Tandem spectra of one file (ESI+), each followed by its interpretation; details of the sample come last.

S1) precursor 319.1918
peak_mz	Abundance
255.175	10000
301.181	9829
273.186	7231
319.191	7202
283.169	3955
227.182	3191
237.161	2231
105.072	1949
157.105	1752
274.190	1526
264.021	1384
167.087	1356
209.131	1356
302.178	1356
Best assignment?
Ion C19H27O4+, likely [M+H]+ of C19H26O4; structure open. (p = 0.76). Eluted at 2.9 min.
Peak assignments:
- 167.087: C13H11+
- 255.175: C18H23O+
- 273.186: C18H25O2+
- 283.169: C19H23O2+
- 301.181: C19H25O3+
- 319.191: precursor

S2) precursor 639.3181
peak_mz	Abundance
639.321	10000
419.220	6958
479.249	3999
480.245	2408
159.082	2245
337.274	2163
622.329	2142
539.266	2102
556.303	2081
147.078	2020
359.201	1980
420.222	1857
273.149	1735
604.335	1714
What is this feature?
No confident match or formula. Eluted at 5.4 min.

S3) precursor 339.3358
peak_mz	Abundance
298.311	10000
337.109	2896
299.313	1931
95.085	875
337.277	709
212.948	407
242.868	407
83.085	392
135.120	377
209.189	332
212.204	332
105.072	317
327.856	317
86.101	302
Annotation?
Formula candidates: C21H43N2O+ (score 0.15, explains 35%). Eluted at 8.1 min.

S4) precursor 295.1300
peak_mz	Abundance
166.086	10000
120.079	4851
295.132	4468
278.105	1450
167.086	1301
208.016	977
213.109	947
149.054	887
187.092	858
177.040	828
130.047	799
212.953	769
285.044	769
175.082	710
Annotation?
Tentatively Glutamylphenylalanine, NC(CCC(=O)NC(Cc1ccccc1)C(=O)O)C(=O)O (C14H18N2O5, [M+H]+). Likely class: Carboxylic acids and derivatives. (p = 0.58). Eluted at 2.9 min.
Peak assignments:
- 166.086: C9H12NO2+
- 167.086: C13H11+
- 278.105: C14H16NO5+
- 295.132: precursor
Chance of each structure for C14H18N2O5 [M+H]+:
- Glutamylphenylalanine, NC(CCC(=O)NC(Cc1ccccc1)C(=O)O)C(=O)O: 0.58
- COC(=O)NCCC(=O)NC(Cc1ccccc1)C(=O)O: 0.08
- 4-amino-4-[(1-carboxy-2-phenylethyl)carbamoyl]butanoic acid, NC(CCC(=O)O)C(=O)NC(Cc1ccccc1)C(=O)O: 0.06
- something else: 0.28

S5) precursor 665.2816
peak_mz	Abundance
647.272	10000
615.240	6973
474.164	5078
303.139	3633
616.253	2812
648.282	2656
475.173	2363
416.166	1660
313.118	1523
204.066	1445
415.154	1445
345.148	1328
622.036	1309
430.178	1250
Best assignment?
Neutral losses: H2O to 647.272. Formula candidates: C32H40F3N4O8+ (score 0.83, explains 96%). The first would be C32H39F3N4O8 as [M+H]+. If C32H40F3N4O8+: main product ions: 647.272 C32H38F3N4O7+, 474.164 C24H23F3N3O4+. Eluted at 3.1 min.

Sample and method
Source: Homo sapiens
Instrument: impact
Clinical group: healthy
Method: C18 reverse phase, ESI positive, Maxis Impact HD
Extract: ethanol-water (9:1)
Material: feces
Time: day 24
Title: Malawi Legume Study
MassIVE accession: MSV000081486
